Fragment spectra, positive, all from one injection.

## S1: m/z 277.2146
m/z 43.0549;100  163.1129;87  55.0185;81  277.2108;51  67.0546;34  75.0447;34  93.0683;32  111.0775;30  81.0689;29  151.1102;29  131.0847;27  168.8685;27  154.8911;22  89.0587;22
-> Low-mass fragments fit 89.0587 C4H9O2+, 75.0447 C3H7O2+, 67.0546 C5H7+, 55.0185 C3H3O+, 43.0549 C3H7+. Commonly read as 89.0587 (polyethylene glycol unit), though other structures fit. No formula scored well. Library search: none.

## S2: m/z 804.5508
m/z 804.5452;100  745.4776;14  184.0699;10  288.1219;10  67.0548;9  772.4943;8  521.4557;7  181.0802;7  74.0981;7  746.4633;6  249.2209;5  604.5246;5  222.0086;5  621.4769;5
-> Ion formula probably C44H80NNaO8P+.
Fragment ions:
- m/z 804.5452 precursor
- m/z 745.4776 C41H71NaO8P+ (C3H9N lost)
- m/z 249.2209 C17H29O+
- m/z 67.0548 C5H7+

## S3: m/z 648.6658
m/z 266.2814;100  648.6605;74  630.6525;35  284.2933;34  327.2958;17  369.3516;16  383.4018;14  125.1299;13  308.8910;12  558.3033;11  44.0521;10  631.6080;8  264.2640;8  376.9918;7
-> Ion formula probably C43H86NO2+. Some main peaks are unassigned, so the spectrum may be mixed.

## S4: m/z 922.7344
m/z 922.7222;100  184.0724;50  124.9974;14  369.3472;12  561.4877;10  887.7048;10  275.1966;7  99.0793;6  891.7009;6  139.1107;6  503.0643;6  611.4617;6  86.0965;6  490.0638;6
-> Ion formula probably C53H101N3O7P+. This ion alone may not settle the call.
Fragment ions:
- m/z 887.7048 C53H96N2O6P+ (H2O + NH3 lost)
- m/z 369.3472 C22H45N2O2+
- m/z 275.1966 C13H27N2O4+
- m/z 139.1107 C9H15O+
- m/z 124.9974 C4HN2O3+
- m/z 86.0965 C5H12N+

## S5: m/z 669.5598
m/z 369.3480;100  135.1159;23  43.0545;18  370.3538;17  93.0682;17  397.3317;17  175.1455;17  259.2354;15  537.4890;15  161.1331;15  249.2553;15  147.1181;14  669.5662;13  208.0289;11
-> Low-mass fragments fit 161.1331 C12H17+, 43.0545 C3H7+. No formula scored well. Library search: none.

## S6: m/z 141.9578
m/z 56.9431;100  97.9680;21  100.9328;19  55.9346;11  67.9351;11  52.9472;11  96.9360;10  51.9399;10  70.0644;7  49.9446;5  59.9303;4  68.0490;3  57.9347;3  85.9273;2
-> Reads as inorganic or metal-containing ion.

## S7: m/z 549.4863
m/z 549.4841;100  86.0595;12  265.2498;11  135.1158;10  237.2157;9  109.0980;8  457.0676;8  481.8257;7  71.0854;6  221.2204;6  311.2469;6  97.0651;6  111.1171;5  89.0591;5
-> Low-mass fragments fit 111.1171 C8H15+, 89.0591 C4H9O2+, 86.0595 C4H8NO+, 71.0854 C5H11+. Commonly read as 89.0591 (polyethylene glycol unit), though other structures fit. No formula scored well. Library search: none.

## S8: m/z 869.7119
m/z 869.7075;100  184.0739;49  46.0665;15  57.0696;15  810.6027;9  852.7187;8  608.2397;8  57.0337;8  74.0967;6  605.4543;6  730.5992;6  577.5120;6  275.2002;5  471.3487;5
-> Probably PC O-42:4, C50H94NO7P, as [M+NH4]+.
Fragment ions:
- m/z 869.7075 precursor
- m/z 605.4543 C33H66O7P+
- m/z 275.2002 C18H27O2+
- m/z 184.0739 C5H15NO4P+
- m/z 74.0967 C4H12N+
- m/z 57.0696 C4H9+
- m/z 57.0337 C3H5O+

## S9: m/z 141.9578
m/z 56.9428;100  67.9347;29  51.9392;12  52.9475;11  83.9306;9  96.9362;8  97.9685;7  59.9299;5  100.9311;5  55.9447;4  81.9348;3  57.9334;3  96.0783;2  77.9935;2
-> Reads as inorganic or metal-containing ion. This scan alone may not settle the call.

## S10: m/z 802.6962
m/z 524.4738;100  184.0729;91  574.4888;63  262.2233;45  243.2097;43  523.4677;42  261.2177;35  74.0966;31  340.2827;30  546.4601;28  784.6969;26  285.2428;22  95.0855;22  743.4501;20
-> Low-mass fragments fit 95.0855 C7H11+, 74.0966 C4H12N+. No formula scored well. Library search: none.

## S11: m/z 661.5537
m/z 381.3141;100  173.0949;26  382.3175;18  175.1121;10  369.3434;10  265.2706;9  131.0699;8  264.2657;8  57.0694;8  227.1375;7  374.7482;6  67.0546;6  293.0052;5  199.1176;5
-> Low-mass fragments fit 67.0546 C5H7+, 57.0694 C4H9+. No formula scored well. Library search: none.

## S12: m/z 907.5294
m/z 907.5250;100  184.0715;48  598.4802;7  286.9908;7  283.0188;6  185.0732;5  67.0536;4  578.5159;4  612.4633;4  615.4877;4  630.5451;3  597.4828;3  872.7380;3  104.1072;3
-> Low-mass fragments fit 104.1072 C5H14NO+, 67.0536 C5H7+. No formula scored well. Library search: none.

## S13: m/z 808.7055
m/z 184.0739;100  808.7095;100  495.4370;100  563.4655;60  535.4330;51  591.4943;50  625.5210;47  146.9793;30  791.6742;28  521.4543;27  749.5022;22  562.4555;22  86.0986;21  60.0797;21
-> Neutral losses: NH3 to 791.6742. Low-mass fragments fit 60.0797 C3H10N+. No formula scored well. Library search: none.

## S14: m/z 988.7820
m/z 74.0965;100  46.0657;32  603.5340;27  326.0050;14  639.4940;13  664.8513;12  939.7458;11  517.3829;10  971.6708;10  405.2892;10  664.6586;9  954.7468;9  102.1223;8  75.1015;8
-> Low-mass fragments fit 74.0965 C4H12N+, 46.0657 C2H8N+. No formula scored well. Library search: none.

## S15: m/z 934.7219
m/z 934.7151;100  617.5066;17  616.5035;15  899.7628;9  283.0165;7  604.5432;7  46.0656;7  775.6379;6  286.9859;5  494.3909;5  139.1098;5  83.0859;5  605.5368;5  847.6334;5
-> Low-mass fragments fit 83.0859 C6H11+, 46.0656 C2H8N+. No formula scored well. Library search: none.

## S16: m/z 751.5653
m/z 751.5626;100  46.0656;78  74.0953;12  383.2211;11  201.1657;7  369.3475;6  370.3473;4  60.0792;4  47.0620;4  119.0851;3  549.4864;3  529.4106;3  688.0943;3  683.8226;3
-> Low-mass fragments fit 74.0953 C4H12N+, 46.0656 C2H8N+. No formula scored well. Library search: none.

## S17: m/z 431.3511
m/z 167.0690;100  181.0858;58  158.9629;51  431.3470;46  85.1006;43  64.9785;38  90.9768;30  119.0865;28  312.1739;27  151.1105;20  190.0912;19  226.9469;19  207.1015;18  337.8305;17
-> Ion formula probably C28H47O3+.

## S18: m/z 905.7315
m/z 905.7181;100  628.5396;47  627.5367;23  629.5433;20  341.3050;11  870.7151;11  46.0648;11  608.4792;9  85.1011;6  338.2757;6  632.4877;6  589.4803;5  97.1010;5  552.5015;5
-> Tentatively the lipid PS O-44:1 (C50H98NO9P, [M+NH4]+).
Fragment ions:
- m/z 628.5396 C37H75NO4P+
- m/z 97.1010 C7H13+
- m/z 85.1011 C6H13+
- m/z 46.0648 C2H8N+

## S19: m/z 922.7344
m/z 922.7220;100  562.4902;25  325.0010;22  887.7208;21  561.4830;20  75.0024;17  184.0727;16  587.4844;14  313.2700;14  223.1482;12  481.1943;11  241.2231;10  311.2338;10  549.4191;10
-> No formula scored well. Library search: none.

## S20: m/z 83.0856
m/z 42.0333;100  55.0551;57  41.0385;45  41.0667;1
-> Composition C6H11+; not identified further.
Fragment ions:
- m/z 55.0551 C4H7+ (C2H4 lost)
- m/z 41.0385 C3H5+ (C3H6 lost)

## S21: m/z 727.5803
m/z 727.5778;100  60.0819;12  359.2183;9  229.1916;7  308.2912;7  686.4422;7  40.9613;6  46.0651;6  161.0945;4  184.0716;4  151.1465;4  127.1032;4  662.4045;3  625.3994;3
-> Low-mass fragments fit 60.0819 C3H10N+, 46.0651 C2H8N+. No formula scored well. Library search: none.

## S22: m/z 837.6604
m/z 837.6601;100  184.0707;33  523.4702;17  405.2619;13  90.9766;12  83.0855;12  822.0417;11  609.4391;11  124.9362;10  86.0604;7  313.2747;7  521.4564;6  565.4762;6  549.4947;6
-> Low-mass fragments fit 86.0604 C4H8NO+, 83.0855 C6H11+. No formula scored well. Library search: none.

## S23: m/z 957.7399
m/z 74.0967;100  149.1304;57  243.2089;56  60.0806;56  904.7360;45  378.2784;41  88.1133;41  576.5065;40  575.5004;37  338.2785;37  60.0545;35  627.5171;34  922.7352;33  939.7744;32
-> Low-mass fragments fit 74.0967 C4H12N+, 60.0806 C3H10N+. No formula scored well. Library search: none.

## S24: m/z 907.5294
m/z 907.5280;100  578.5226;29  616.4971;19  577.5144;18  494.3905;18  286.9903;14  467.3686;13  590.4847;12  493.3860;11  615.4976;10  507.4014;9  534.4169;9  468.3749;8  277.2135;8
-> No formula scored well. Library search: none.

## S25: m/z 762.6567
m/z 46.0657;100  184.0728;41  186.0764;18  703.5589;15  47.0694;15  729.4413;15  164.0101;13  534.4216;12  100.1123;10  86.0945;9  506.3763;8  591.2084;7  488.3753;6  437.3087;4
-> Low-mass fragments fit 100.1123 C6H14N+, 46.0657 C2H8N+. No formula scored well. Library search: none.

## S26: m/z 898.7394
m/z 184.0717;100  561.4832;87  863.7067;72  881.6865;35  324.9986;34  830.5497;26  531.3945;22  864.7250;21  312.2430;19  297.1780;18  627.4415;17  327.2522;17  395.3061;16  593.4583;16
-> No formula scored well. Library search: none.

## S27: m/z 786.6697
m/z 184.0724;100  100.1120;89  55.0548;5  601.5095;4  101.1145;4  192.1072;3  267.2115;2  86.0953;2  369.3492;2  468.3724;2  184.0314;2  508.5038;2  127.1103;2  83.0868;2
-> Low-mass fragments fit 100.1120 C6H14N+, 55.0548 C4H7+. No formula scored well. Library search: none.

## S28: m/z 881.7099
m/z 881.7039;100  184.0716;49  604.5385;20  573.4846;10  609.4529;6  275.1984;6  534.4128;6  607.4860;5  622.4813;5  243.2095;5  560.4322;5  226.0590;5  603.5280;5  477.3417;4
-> Ion formula probably C51H98N2O7P+.
Fragment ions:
- m/z 881.7039 precursor
- m/z 622.4813 C33H69NO7P+
- m/z 609.4529 C35H64NO5P+•
- m/z 607.4860 C37H68O4P+
- m/z 275.1984 C18H27O2+
- m/z 243.2095 C18H27+
- m/z 184.0716 C9H12O4+•

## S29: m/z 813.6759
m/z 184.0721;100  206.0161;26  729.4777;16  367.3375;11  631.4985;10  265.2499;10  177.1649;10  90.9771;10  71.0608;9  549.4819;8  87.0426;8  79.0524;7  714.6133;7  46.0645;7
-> Low-mass fragments fit 71.0608 C3H7N2+, 46.0645 C2H8N+. No formula scored well. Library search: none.

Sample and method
Sample origin: Homo sapiens
Acquired on: 6545 Q-TOF LC/MS
Dataset: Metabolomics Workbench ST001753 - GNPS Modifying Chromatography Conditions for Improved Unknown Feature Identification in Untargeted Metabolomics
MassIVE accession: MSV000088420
